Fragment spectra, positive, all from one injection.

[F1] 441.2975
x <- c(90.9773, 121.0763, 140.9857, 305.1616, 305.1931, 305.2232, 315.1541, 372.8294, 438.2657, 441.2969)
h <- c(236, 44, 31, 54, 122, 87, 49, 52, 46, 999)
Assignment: Ion formula probably C26H42NaO4+. A better scan would help confirm this. Elutes at 4.5 min.

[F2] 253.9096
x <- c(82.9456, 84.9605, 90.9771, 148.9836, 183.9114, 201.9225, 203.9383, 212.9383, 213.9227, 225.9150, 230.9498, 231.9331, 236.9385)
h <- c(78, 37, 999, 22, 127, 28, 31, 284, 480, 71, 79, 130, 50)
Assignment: Likely inorganic or metal-containing ion. Elutes at 4.4 min.

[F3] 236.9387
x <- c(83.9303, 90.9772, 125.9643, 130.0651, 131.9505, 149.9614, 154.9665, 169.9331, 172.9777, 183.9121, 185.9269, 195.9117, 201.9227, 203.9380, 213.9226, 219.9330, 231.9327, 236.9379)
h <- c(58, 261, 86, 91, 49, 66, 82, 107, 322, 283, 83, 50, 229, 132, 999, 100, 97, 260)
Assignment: Likely inorganic or metal-containing ion. Elutes at 4.4 min.

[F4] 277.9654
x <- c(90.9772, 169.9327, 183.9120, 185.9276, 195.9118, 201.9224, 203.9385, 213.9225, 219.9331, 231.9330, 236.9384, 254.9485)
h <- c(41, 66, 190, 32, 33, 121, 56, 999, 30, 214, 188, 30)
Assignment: Likely inorganic or metal-containing ion. Elutes at 4.5 min.

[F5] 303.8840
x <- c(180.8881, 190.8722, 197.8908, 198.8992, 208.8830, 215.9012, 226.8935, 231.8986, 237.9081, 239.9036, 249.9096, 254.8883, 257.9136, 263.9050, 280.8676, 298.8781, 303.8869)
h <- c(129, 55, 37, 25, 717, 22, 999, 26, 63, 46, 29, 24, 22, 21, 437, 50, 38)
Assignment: Likely inorganic or metal-containing ion. Elutes at 4.4 min.

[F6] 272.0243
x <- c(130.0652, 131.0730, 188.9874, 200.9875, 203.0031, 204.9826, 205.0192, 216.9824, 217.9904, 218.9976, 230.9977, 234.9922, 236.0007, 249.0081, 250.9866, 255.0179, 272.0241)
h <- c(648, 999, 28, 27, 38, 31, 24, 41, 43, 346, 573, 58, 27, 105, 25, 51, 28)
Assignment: Reads as iron adduct ion (FeC12H12N2O2+). Elutes at 4.4 min.

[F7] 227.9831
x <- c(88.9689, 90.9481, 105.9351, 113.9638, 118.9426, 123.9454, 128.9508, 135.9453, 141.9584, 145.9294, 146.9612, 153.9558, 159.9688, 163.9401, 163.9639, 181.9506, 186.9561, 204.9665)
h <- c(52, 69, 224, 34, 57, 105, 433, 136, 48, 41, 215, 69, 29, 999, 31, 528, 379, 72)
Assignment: Likely inorganic or metal-containing ion. Elutes at 4.4 min.

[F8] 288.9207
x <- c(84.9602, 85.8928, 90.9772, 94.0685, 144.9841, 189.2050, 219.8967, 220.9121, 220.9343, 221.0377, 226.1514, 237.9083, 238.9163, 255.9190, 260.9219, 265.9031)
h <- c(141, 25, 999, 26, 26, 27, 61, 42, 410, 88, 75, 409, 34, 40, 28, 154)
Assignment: Likely inorganic or metal-containing ion. Elutes at 4.4 min.

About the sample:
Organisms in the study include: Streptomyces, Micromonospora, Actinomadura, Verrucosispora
Instrument: Q Exactive
This injection: extract: ethyl acetate; medium: medium A1; time: 7 days; material: bacterial culture crude extract; method: Q Exactive, C18, positive mode; strain: PTE-072
Project: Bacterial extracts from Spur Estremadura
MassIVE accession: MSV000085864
